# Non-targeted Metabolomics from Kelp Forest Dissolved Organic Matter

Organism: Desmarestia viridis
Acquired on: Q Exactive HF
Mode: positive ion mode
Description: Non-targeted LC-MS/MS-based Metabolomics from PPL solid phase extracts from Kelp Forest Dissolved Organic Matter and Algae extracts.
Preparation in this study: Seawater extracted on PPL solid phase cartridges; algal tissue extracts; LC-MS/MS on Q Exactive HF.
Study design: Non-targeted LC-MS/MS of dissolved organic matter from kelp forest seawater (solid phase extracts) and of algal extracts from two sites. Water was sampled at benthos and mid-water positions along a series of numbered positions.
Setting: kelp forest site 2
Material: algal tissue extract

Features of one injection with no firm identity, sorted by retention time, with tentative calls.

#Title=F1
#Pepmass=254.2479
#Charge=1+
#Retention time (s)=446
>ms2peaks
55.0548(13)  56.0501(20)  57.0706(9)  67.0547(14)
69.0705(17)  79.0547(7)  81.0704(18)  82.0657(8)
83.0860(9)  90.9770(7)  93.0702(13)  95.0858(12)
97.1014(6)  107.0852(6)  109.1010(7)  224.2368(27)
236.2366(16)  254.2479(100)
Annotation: Ion formula C16H32NO+; adduct and structure open.
Peak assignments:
254.2479 = precursor
109.1010 = C8H13+ (C8H19NO lost)
107.0852 = C8H11+ (C8H21NO lost)
97.1014 = C7H13+ (C9H19NO lost)
95.0858 = C7H11+ (C9H21NO lost)
93.0702 = C7H9+ (C9H23NO lost)
83.0860 = C6H11+ (C10H21NO lost)
82.0657 = C5H8N+ (C11H24O lost)
81.0704 = C6H9+ (C10H23NO lost)
79.0547 = C6H7+ (C10H25NO lost)
69.0705 = C5H9+ (C11H23NO lost)
67.0547 = C5H7+ (C11H25NO lost)
57.0706 = C4H9+ (C12H23NO lost)
56.0501 = C3H6N+ (C13H26O lost)
55.0548 = C4H7+ (C12H25NO lost)

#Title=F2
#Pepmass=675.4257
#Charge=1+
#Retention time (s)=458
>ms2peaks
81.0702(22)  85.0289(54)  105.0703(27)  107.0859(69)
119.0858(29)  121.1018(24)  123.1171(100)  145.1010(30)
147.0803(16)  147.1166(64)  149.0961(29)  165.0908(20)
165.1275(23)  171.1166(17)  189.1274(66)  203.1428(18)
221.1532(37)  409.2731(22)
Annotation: Fragments with one fitting formula: 165.1275 C11H17O+, 123.1171 C9H15+, 121.1018 C9H13+, 119.0858 C9H11+, 107.0859 C8H11+, 105.0703 C8H9+, 85.0289 C4H5O2+, 81.0702 C6H9+. No confident formula. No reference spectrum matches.

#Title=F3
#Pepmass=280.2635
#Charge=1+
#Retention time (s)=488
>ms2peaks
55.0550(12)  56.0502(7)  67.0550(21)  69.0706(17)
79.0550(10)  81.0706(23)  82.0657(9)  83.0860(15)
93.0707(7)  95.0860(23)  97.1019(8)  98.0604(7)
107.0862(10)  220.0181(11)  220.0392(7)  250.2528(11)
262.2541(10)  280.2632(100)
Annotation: Tentatively the lipid SPB 18:2;O2 (C18H35NO2, [M+H-H2O]+).
Peak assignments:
280.2632 = precursor
262.2541 = C18H32N+ (H2O lost)
107.0862 = C8H11+ (C10H23NO lost)
98.0604 = C5H8NO+ (C13H26 lost)
97.1019 = C7H13+ (C11H21NO lost)
95.0860 = C7H11+ (C11H23NO lost)
93.0707 = C7H9+ (C11H25NO lost)
83.0860 = C6H11+ (C12H23NO lost)
82.0657 = C5H8N+ (C13H26O lost)
81.0706 = C6H9+ (C12H25NO lost)
79.0550 = C6H7+
69.0706 = C5H9+
67.0550 = C5H7+
56.0502 = C3H6N+
55.0550 = C4H7+

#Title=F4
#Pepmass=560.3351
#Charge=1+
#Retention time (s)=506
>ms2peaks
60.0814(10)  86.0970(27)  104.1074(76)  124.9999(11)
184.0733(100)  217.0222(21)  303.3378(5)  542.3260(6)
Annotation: Likely formula C28H50NO8P ([M+H]+, ion C28H51NO8P+).
Peak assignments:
542.3260 = C28H49NO7P+ (H2O lost)
184.0733 = C5H15NO4P+
124.9999 = C2H6O4P+
104.1074 = C5H14NO+
86.0970 = C5H12N+
60.0814 = C3H10N+

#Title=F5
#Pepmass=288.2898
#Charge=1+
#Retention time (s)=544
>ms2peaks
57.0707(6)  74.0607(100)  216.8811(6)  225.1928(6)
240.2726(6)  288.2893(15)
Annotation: Likely formula C17H37NO2 ([M+H]+, ion C17H38NO2+).
Peak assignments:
288.2893 = precursor
74.0607 = C3H8NO+
57.0707 = C4H9+

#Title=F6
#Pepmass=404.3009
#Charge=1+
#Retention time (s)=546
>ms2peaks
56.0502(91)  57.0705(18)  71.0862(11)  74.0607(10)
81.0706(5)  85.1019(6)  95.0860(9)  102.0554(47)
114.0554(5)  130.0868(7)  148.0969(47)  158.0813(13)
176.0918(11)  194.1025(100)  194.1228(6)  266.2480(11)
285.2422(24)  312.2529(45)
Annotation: Likely formula C21H41NO6 ([M+H]+, ion C21H42NO6+).
Peak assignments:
266.2480 = C17H32NO+ (C4H10O5 lost)
194.1025 = C7H16NO5+
176.0918 = C7H14NO4+
158.0813 = C7H12NO3+
148.0969 = C6H14NO3+
130.0868 = C6H12NO2+
114.0554 = C5H8NO2+
102.0554 = C4H8NO2+
95.0860 = C7H11+
85.1019 = C6H13+
81.0706 = C6H9+
74.0607 = C3H8NO+
71.0862 = C5H11+
57.0705 = C4H9+
56.0502 = C3H6N+

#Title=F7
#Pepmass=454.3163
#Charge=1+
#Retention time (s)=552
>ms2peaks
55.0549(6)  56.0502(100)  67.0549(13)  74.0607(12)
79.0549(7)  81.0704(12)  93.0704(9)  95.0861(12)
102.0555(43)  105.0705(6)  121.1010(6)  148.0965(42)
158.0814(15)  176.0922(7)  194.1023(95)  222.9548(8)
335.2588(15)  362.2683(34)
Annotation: Tentative composition C25H44NO6+.
Peak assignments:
335.2588 = C21H35O3+ (C4H9NO3 lost)
194.1023 = C7H16NO5+
176.0922 = C7H14NO4+
158.0814 = C7H12NO3+
148.0965 = C6H14NO3+
121.1010 = C9H13+
105.0705 = C8H9+
102.0555 = C4H8NO2+
95.0861 = C7H11+
93.0704 = C7H9+
81.0704 = C6H9+
79.0549 = C6H7+
74.0607 = C3H8NO+
67.0549 = C5H7+
56.0502 = C3H6N+
55.0549 = C4H7+

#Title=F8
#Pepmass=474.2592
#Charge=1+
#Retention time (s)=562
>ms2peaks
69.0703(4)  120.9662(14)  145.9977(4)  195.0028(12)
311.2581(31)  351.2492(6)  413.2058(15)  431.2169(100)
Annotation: Ion formula C21H42NNaO7P+; adduct and structure open.

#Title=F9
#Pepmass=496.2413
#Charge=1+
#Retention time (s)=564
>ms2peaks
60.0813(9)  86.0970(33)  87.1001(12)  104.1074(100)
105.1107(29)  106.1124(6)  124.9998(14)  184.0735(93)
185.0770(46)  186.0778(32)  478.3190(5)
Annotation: Fragments with one fitting formula: 104.1074 C5H14NO+, 86.0970 C5H12N+, 60.0813 C3H10N+. No confident formula. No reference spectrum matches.

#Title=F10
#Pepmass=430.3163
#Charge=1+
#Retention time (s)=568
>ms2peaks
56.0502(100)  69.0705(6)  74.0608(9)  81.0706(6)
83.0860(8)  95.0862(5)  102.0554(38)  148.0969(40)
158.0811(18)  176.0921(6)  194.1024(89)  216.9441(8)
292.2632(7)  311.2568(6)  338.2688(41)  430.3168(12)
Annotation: Tentative composition C23H44NO6+.
Peak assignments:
430.3168 = precursor
194.1024 = C7H16NO5+
176.0921 = C7H14NO4+
158.0811 = C7H12NO3+
148.0969 = C6H14NO3+
102.0554 = C4H8NO2+
95.0862 = C7H11+
83.0860 = C6H11+
81.0706 = C6H9+
74.0608 = C3H8NO+
69.0705 = C5H9+
56.0502 = C3H6N+

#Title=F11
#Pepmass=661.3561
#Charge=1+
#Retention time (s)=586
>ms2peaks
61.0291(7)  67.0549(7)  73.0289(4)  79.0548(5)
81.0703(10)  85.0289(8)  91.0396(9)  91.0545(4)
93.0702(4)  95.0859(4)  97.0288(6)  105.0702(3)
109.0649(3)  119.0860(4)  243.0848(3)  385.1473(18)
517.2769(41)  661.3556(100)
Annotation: Fragments with one fitting formula: 119.0860 C9H11+, 109.0649 C7H9O+, 105.0702 C8H9+, 97.0288 C5H5O2+, 95.0859 C7H11+, 93.0702 C7H9+, 91.0545 C7H7+, 91.0396 C3H7O3+, 85.0289 C4H5O2+, 81.0703 C6H9+, 79.0548 C6H7+, 73.0289 C3H5O2+, 67.0549 C5H7+. No confident formula. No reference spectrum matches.

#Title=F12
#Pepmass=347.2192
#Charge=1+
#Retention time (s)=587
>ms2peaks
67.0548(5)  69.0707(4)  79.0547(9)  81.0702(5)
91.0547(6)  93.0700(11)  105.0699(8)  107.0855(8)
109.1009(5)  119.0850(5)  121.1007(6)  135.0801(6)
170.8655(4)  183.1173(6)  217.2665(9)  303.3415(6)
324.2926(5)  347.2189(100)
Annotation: Tentative composition C19H32NaO4+. Another ion of the same compound would help confirm this.
Peak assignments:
347.2189 = precursor
183.1173 = C14H15+ (C5H17NaO4 lost)
135.0801 = C9H11O+
121.1007 = C9H13+
119.0850 = C9H11+
109.1009 = C8H13+
107.0855 = C8H11+
105.0699 = C8H9+
93.0700 = C7H9+
91.0547 = C7H7+
81.0702 = C6H9+
79.0547 = C6H7+
69.0707 = C5H9+
67.0548 = C5H7+

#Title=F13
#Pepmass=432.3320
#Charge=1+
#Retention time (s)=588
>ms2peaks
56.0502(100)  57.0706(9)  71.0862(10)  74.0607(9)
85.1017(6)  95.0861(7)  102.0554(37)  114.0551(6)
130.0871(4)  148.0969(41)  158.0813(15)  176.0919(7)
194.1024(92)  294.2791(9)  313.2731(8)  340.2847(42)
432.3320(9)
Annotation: Tentative composition C23H46NO6+.
Peak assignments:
432.3320 = precursor
194.1024 = C7H16NO5+
176.0919 = C7H14NO4+
158.0813 = C7H12NO3+
148.0969 = C6H14NO3+
130.0871 = C6H12NO2+
114.0551 = C5H8NO2+
102.0554 = C4H8NO2+
95.0861 = C7H11+
85.1017 = C6H13+
74.0607 = C3H8NO+
71.0862 = C5H11+
57.0706 = C4H9+
56.0502 = C3H6N+

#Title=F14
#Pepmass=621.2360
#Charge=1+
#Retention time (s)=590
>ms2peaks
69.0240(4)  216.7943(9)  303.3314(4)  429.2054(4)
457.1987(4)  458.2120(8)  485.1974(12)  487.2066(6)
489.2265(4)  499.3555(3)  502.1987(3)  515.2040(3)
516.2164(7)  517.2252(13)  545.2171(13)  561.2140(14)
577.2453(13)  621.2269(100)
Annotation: No confident formula. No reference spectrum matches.

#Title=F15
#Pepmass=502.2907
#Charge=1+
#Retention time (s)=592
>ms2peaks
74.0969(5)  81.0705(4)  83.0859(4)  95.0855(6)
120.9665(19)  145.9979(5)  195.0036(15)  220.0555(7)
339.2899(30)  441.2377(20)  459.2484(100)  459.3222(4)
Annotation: Ion formula C23H46NNaO7P+; adduct and structure open.

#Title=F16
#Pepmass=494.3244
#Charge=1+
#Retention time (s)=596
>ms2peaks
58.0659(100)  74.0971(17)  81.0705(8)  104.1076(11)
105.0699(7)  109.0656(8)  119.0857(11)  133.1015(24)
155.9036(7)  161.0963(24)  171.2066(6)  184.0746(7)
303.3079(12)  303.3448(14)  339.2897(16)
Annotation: Fragments with one fitting formula: 161.0963 C11H13O+, 133.1015 C10H13+, 119.0857 C9H11+, 109.0656 C7H9O+, 105.0699 C8H9+, 104.1076 C5H14NO+, 81.0705 C6H9+, 74.0971 C4H12N+. No confident formula. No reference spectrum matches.

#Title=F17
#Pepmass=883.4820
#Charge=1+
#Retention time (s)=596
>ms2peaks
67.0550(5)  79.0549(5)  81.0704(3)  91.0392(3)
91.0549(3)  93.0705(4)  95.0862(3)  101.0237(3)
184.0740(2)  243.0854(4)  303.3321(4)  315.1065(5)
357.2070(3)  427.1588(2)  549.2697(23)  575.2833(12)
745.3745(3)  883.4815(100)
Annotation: Fragments with one fitting formula: 101.0237 C4H5O3+, 95.0862 C7H11+, 93.0705 C7H9+, 91.0549 C7H7+, 91.0392 C3H7O3+, 81.0704 C6H9+, 79.0549 C6H7+. No confident formula. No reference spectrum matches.

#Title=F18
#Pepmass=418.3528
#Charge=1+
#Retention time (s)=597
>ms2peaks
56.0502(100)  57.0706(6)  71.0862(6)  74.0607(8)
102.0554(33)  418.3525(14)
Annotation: Tentative composition C23H48NO5+.
Peak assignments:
418.3525 = precursor
102.0554 = C4H8NO2+
74.0607 = C3H8NO+
71.0862 = C5H11+
57.0706 = C4H9+
56.0502 = C3H6N+

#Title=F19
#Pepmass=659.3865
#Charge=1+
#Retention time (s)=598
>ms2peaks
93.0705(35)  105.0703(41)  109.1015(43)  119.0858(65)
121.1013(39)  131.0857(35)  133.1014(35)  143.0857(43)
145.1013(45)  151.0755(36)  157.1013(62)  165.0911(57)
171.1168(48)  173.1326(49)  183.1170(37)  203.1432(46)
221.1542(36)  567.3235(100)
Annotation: Fragments with one fitting formula: 157.1013 C12H13+, 145.1013 C11H13+, 143.0857 C11H11+, 133.1014 C10H13+, 131.0857 C10H11+, 121.1013 C9H13+, 119.0858 C9H11+, 109.1015 C8H13+, 105.0703 C8H9+, 93.0705 C7H9+. No confident formula. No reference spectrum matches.

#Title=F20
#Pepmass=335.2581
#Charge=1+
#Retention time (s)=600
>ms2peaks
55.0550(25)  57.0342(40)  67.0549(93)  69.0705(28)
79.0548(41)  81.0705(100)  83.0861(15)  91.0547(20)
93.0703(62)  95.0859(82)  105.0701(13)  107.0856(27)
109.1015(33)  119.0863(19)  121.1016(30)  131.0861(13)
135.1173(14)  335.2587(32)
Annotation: Tentatively the lipid MG 18:3 (C21H36O4, [M+H-H2O]+).
Peak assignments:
335.2587 = precursor
135.1173 = C10H15+
131.0861 = C10H11+
121.1016 = C9H13+
119.0863 = C9H11+
109.1015 = C8H13+
107.0856 = C8H11+
105.0701 = C8H9+
95.0859 = C7H11+
93.0703 = C7H9+
91.0547 = C7H7+
83.0861 = C6H11+
81.0705 = C6H9+
79.0548 = C6H7+
69.0705 = C5H9+
67.0549 = C5H7+
57.0342 = C3H5O+
55.0550 = C4H7+

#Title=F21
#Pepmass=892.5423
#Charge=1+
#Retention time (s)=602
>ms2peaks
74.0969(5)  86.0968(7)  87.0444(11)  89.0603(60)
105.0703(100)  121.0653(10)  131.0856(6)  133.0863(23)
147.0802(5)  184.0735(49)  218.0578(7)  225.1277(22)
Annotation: Fragments with one fitting formula: 133.0863 C6H13O3+, 131.0856 C10H11+, 121.0653 C8H9O+, 105.0703 C8H9+, 89.0603 C4H9O2+, 87.0444 C4H7O2+, 86.0968 C5H12N+, 74.0969 C4H12N+. No confident formula. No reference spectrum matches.

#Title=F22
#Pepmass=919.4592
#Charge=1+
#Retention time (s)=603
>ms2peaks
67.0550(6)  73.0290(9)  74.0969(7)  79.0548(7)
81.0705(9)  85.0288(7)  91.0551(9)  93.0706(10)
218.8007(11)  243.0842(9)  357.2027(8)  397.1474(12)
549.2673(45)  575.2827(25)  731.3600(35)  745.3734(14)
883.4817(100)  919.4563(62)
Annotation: Fragments with one fitting formula: 93.0706 C7H9+, 85.0288 C4H5O2+, 81.0705 C6H9+, 79.0548 C6H7+, 74.0969 C4H12N+, 73.0290 C3H5O2+. No confident formula. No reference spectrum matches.

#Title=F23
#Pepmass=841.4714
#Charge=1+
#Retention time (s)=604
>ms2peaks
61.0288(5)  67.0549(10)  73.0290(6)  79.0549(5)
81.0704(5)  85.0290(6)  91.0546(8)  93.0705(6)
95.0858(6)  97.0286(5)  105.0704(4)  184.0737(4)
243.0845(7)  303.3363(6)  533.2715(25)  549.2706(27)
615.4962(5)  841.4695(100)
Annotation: Fragments with one fitting formula: 105.0704 C8H9+, 97.0286 C5H5O2+, 95.0858 C7H11+, 93.0705 C7H9+, 91.0546 C7H7+, 85.0290 C4H5O2+, 81.0704 C6H9+, 79.0549 C6H7+, 73.0290 C3H5O2+, 67.0549 C5H7+, 61.0288 C2H5O2+. No confident formula. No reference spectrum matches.

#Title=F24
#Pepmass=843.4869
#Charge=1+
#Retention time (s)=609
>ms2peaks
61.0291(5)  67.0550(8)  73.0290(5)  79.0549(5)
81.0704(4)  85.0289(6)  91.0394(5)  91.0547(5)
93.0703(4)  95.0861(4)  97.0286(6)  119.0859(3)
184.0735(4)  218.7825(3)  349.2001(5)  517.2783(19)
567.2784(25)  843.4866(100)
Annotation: Fragments with one fitting formula: 119.0859 C9H11+, 97.0286 C5H5O2+, 95.0861 C7H11+, 93.0703 C7H9+, 91.0547 C7H7+, 91.0394 C3H7O3+, 85.0289 C4H5O2+, 81.0704 C6H9+, 79.0549 C6H7+, 73.0290 C3H5O2+. No confident formula. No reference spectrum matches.

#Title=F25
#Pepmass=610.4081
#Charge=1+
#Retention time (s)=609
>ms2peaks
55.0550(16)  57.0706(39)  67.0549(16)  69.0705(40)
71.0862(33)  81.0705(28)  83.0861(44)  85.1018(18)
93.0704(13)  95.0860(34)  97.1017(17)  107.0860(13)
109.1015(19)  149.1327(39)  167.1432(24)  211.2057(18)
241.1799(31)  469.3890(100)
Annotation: Fragments with one fitting formula: 167.1432 C11H19O+, 149.1327 C11H17+, 109.1015 C8H13+, 107.0860 C8H11+, 97.1017 C7H13+, 95.0860 C7H11+, 93.0704 C7H9+, 85.1018 C6H13+, 83.0861 C6H11+, 81.0705 C6H9+, 71.0862 C5H11+, 69.0705 C5H9+, 67.0549 C5H7+. No confident formula. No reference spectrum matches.
